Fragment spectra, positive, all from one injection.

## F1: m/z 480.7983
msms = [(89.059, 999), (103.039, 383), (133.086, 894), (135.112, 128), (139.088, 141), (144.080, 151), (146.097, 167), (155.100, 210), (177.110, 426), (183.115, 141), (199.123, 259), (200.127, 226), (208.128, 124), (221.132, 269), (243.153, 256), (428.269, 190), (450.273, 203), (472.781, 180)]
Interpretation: Low-mass fragments fit 146.097 C10H12N+, 144.080 C10H10N+, 135.112 C5H15N2O2+, 133.086 C6H13O3+, 103.039 C4H7O3+, 89.059 C4H9O2+. No confident formula. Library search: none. Eluted at 3.4 min.

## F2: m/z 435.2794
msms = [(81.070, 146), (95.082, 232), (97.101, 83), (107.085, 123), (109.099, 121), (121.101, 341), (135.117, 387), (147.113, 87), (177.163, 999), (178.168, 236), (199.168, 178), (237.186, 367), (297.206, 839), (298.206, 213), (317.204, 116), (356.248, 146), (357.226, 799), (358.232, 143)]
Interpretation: Likely formula C21H36O8 ([M+NH4]+, ion C21H40NO8+). The selected precursor is its M+1 isotope peak. Confidence 0.73. Eluted at 5.7 min.

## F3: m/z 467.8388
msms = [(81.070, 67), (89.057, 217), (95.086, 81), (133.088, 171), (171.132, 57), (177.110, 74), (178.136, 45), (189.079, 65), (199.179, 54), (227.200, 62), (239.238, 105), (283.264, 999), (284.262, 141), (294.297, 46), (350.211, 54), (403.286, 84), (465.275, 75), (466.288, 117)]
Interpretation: Low-mass fragments fit 95.086 C7H11+, 81.070 C6H9+. No confident formula. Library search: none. Eluted at 7.4 min.

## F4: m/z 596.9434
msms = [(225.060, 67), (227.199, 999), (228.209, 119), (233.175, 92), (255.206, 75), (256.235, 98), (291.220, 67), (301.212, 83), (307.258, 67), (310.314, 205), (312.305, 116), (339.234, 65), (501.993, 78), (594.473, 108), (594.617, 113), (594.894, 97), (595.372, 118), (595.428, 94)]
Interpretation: No confident formula. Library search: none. Eluted at 8.6 min.

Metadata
Source: Homo sapiens
Instrument: maXis
Study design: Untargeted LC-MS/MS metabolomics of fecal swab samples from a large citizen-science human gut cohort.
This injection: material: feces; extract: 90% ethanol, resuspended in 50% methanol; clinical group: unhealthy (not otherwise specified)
Dataset: AmericanGut3K dataset
